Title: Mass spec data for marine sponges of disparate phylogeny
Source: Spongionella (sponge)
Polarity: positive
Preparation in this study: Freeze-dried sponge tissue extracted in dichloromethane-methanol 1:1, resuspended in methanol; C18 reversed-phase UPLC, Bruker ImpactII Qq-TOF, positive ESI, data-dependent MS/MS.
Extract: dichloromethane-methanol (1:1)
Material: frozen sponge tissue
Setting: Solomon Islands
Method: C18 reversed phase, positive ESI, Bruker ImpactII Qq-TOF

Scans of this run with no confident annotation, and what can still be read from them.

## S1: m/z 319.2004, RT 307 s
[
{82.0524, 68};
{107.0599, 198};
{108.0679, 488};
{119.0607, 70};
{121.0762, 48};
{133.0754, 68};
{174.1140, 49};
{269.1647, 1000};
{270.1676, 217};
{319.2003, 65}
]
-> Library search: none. Tentative formulas, best first: C18H27N2O3+ (89% of fragment height). If right, neutral C18H26N2O3, [M+H]+. If C18H27N2O3+: fragments: 269.1647 C17H21N2O+, 119.0607 C7H7N2+, 107.0599 C6H7N2+.

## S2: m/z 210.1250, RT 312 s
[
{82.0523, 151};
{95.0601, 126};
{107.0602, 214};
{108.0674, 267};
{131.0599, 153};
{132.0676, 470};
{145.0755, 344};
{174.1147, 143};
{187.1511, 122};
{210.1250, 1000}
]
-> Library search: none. No confident formula. Small ions: 95.0601 C5H7N2+.

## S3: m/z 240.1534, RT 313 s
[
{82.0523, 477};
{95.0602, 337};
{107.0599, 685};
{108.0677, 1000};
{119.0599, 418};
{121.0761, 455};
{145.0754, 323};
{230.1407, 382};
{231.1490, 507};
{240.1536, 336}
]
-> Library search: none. No confident formula. Small ions: 107.0599 C6H7N2+, 95.0602 C5H7N2+.

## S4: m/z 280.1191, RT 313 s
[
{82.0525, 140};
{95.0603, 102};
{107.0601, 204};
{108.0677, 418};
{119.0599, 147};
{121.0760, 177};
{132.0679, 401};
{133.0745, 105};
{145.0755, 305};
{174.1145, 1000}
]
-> Tentative composition C15H14N5O+. Confidence 0.51.
Annotated peaks: 119.0599 C7H7N2+ (loss of C8H7N3O); 107.0601 C6H7N2+ (loss of C9H7N3O); 95.0603 C5H7N2+ (loss of C10H7N3O)

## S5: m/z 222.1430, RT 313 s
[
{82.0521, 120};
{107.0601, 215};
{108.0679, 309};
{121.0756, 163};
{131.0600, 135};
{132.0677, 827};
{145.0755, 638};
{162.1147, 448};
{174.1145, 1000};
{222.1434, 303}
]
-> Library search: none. No confident formula.

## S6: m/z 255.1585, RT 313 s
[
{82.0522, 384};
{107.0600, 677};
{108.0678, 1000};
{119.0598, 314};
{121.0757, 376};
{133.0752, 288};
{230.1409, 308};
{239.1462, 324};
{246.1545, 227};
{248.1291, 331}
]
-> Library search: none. No confident formula. Small ions: 119.0598 C7H7N2+, 107.0600 C6H7N2+.

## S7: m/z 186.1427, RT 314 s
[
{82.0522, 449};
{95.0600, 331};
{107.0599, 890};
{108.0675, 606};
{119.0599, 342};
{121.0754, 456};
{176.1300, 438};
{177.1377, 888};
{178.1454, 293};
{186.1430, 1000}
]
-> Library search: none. No confident formula.

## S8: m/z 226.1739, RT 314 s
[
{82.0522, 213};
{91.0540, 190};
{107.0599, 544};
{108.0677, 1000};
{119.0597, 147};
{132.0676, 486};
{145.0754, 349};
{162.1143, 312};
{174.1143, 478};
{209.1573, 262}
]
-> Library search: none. No confident formula.

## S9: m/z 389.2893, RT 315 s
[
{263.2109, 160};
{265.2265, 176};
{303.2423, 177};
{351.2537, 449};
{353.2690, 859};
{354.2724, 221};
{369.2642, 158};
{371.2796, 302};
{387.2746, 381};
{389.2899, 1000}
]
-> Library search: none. Tentative formulas, best first: C22H37N4O2+ (81% of fragment height). Neutral losses: H2O to 371.2796, 2 H2O to 353.2690.

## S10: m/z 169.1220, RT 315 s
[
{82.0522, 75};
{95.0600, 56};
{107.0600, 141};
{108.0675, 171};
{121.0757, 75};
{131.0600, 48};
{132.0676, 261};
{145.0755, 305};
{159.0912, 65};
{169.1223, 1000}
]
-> Tentative composition C10H17O2+.

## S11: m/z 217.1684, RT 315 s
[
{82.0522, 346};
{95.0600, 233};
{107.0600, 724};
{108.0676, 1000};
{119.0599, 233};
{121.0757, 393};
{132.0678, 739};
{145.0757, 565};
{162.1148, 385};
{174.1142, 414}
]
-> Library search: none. Tentative formulas, best first: C14H21N2+ (89% of fragment height). If right, neutral C14H20N2, [M+H]+. If C14H21N2+: peaks explained: 119.0599 C7H7N2+, 107.0600 C6H7N2+, 95.0600 C5H7N2+.

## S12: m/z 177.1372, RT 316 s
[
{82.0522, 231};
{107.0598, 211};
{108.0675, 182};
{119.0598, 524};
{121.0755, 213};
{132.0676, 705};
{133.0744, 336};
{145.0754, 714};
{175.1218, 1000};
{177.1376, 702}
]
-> Tentative composition C11H17N2+.

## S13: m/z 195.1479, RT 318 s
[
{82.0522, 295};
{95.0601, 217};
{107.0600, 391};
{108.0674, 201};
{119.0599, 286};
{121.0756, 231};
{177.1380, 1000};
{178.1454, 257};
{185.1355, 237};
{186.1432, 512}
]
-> Tentative composition C11H19N2O+. Confidence 0.78.
Annotated peaks: 177.1380 C11H17N2+ (loss of H2O); 107.0600 C6H7N2+ (loss of C5H12O); 95.0601 C5H7N2+ (loss of C6H12O)

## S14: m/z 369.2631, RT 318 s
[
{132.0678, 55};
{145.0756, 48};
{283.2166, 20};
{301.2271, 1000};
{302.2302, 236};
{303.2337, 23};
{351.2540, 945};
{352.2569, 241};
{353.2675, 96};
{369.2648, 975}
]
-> Tentative composition C22H33N4O+. Confidence 0.66.
Candidates for C22H32N4O [M+H]+, with the chance of each: OC(CCCCCCCCCCCc1nc2ccccc2[nH]1)c1ncc[nH]1 (in silico): 15%; not listed: 85%
Annotated peaks: 369.2648 precursor; 351.2540 C22H31N4+ (loss of H2O); 301.2271 C19H29N2O+ (loss of C3H4N2)

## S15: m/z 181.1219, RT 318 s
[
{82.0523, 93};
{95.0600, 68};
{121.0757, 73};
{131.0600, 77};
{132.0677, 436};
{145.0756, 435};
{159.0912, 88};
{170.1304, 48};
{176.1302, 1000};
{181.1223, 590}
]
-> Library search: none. No confident formula.

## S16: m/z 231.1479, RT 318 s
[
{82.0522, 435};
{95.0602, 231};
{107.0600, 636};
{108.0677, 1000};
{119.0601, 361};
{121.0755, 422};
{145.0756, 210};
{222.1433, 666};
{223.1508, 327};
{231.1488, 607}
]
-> Tentative composition C14H19N2O+. Confidence 0.63.
Annotated peaks: 231.1488 precursor; 119.0601 C7H7N2+ (loss of C7H12O); 107.0600 C6H7N2+ (loss of C8H12O); 95.0602 C5H7N2+ (loss of C9H12O)

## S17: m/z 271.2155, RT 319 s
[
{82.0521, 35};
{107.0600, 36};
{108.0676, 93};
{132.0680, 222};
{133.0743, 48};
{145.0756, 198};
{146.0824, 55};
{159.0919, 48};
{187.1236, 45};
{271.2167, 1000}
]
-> Ion C18H27N2+, likely [M+H]+ of C18H26N2; structure open. Confidence 0.86.
Annotated peaks: 271.2167 precursor; 187.1236 C12H15N2+ (loss of C6H12); 107.0600 C6H7N2+ (loss of C12H20)

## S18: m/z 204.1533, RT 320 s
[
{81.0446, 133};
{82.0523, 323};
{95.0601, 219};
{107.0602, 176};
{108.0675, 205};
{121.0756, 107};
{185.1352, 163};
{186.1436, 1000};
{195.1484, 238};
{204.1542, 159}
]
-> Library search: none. No confident formula. Neutral losses: H2O to 186.1436.

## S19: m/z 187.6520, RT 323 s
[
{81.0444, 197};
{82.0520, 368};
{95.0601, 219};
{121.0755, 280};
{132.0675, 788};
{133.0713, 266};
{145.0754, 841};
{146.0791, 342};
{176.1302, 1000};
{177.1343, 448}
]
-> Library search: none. No confident formula.

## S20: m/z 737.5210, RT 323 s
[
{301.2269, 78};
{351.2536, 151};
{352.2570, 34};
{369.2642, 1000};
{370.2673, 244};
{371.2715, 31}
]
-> Possibly a dimer of the ion at 369.2642. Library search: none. Tentative formulas, best first: C41H74N2O7P+ (100% of fragment height).

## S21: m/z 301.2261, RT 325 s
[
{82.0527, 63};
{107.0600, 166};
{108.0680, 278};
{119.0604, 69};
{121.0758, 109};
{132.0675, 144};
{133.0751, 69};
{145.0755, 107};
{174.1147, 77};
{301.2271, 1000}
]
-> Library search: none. Tentative formulas, best first: C19H29N2O+ (100% of fragment height). If right, neutral C19H28N2O, [M+H]+. If C19H29N2O+: main product ions: 119.0604 C7H7N2+, 107.0600 C6H7N2+.

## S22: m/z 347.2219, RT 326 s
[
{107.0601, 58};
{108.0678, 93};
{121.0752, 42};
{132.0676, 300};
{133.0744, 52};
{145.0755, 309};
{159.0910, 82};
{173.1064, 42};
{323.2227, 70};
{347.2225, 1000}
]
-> Tentative composition C22H27N4+. Confidence 0.61.
Candidates for C22H26N4 [M+H]+, with the chance of each: 2-[8-(1H-benzimidazol-2-yl)octyl]-1H-benzimidazole, c1ccc2[nH]c(CCCCCCCCc3nc4ccccc4[nH]3)nc2c1: 35%; Cc1ccc2nc(CCCCCCc3nc4ccc(C)cc4[nH]3)[nH]c2c1: 3%; Nc1cccc(C#CCCCCCCCCC#Cc2cccc(N)n2)n1 (in silico): 3%; not listed: 59%
Annotated peaks: 347.2225 precursor; 173.1064 C11H13N2+ (loss of C11H14N2); 107.0601 C6H7N2+

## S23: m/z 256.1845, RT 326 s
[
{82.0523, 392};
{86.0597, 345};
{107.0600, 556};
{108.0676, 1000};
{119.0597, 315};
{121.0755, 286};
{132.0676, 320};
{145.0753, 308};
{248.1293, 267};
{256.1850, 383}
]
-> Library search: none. Tentative formulas, best first: C13H26N3S+ (65% of fragment height).

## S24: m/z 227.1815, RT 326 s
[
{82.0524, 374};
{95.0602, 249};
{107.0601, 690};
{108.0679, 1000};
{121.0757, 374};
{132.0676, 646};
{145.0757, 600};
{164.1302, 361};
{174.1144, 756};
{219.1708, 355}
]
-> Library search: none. No confident formula.

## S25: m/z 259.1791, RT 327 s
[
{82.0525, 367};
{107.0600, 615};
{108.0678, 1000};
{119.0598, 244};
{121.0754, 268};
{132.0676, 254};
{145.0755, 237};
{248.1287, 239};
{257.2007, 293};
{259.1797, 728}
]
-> Tentative composition C16H23N2O+. Confidence 0.63.
Annotated peaks: 259.1797 precursor; 119.0598 C7H7N2+ (loss of C9H16O); 107.0600 C6H7N2+ (loss of C10H16O)

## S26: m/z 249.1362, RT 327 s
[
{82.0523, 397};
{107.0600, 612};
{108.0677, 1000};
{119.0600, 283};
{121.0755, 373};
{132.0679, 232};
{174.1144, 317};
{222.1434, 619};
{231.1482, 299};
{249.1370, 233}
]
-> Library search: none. No confident formula. Small ions: 119.0600 C7H7N2+, 107.0600 C6H7N2+.

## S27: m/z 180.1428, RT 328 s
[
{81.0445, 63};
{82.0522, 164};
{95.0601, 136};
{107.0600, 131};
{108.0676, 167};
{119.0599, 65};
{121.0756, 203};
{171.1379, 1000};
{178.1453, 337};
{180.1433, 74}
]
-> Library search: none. No confident formula.

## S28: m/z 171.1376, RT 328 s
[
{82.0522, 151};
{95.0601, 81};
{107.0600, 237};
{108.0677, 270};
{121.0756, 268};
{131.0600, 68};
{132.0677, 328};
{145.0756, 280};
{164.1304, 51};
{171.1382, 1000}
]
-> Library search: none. No confident formula.

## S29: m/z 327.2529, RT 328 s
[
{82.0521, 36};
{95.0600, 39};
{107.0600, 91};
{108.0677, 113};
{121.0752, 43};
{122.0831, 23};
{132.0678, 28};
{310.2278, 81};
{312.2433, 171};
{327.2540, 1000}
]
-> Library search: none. Tentative formulas, best first: C20H31N4+ (86% of fragment height). If right, neutral C20H30N4, [M+H]+. If C20H31N4+: fragment formulas: 310.2278 C20H28N3+, 107.0600 C6H7N2+, 95.0600 C5H7N2+. Neutral losses: NH3 to 310.2278.

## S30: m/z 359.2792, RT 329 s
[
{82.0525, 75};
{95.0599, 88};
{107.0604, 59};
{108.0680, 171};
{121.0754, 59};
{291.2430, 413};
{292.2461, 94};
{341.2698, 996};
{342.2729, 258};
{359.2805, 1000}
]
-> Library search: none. Tentative formulas, best first: C21H35N4O+ (80% of fragment height). Neutral losses: H2O to 341.2698.

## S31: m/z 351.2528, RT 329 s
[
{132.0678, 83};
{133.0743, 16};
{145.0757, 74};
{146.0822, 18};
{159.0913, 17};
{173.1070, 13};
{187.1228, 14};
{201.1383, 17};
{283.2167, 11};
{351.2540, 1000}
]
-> Tentative composition C22H31N4+. Confidence 0.51.
Annotated peaks: 351.2540 precursor; 283.2167 C19H27N2+ (loss of C3H4N2); 201.1383 C13H17N2+ (loss of C9H14N2); 187.1228 C12H15N2+ (loss of C10H16N2); 173.1070 C11H13N2+ (loss of C11H18N2)

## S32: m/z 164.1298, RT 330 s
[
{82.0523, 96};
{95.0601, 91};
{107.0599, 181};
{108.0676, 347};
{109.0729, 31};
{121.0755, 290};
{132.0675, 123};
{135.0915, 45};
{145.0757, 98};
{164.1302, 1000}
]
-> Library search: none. No confident formula. Neutral losses: C4H8 to 108.0676. Small ions: 107.0599 C6H7N2+, 95.0601 C5H7N2+.

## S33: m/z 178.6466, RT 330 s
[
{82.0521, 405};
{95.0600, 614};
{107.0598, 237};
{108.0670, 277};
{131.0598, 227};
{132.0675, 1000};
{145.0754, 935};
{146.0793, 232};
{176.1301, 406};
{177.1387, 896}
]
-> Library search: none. No confident formula.

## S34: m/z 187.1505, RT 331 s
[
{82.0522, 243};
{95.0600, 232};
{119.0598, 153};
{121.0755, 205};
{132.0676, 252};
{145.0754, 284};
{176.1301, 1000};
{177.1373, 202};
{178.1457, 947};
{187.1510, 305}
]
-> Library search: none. No confident formula.
